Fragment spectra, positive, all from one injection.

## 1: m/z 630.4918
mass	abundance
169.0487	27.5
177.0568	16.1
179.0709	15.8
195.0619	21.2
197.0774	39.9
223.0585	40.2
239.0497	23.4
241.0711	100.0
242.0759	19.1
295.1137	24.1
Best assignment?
Tentative composition C35H68NO8+. RT 671 s.
Peaks: m/z 169.0487 C8H9O4+; m/z 177.0568 C13H7N+•; m/z 179.0709 C10H11O3+; m/z 223.0585 C11H11O5+; m/z 241.0711 C11H13O6+

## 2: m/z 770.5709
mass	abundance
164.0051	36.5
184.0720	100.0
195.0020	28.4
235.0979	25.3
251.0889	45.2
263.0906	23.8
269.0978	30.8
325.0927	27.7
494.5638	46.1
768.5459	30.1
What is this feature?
Tentative composition C43H81NO8P+. RT 686 s.

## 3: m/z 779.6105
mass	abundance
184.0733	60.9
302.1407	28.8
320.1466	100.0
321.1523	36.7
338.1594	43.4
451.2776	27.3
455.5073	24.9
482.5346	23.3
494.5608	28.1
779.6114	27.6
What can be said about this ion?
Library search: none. Formula: undetermined. Losses from the precursor: C12H20O10 to 455.5073. RT 719 s.

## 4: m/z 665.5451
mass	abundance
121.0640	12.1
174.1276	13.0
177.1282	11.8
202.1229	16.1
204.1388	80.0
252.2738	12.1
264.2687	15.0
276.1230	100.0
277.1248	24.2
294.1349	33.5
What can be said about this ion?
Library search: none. Formula: undetermined. Fragments with one fitting formula: 174.1276 C12H16N+. RT 728 s.

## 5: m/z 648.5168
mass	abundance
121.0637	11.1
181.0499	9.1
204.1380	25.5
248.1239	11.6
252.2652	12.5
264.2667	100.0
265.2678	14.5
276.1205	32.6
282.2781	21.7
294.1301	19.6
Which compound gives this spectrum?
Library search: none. Formula: undetermined. RT 730 s.

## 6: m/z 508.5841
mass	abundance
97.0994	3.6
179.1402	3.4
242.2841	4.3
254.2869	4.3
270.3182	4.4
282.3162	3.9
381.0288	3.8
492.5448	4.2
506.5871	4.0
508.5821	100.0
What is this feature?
Tentative composition C35H74N+. A better scan would help confirm this. RT 733 s.

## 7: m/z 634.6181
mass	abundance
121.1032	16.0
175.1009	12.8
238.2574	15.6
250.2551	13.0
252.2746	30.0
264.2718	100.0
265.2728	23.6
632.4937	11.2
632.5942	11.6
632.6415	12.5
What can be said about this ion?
Tentative composition C41H80NO3+. A better scan would help confirm this. Some main peaks are unassigned, so the spectrum may be mixed. RT 741 s.

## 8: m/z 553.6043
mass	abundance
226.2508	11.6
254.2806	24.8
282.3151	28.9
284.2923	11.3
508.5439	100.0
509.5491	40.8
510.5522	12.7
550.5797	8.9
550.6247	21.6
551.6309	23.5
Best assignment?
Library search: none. Formula candidates: C36H77N2O+ 0.08. Losses from the precursor: C2H7N to 508.5439. RT 778 s.

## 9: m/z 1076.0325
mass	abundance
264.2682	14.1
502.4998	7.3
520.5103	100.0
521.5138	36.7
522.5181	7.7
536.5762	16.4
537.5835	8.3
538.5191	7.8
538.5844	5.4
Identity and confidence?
Composition C68H135N2O6+; not identified further. Some main peaks are unassigned, so the spectrum may be mixed. RT 782 s.

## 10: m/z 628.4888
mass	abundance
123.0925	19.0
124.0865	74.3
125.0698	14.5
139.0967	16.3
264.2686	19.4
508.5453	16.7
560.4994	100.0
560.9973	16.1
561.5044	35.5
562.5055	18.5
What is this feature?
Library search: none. Formula: undetermined. Fragments with one fitting formula: 124.0865 C6H10N3+, 123.0925 C7H11N2+. RT 788 s.

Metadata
Species named by the depositors: Pseudomonas aeruginosa group
MS platform: maXis
Sample metadata: material: sputum culture in artificial CF medium; setting: pH 5
Title: WinCF pH Experiments
Tags: cystic fibrosis
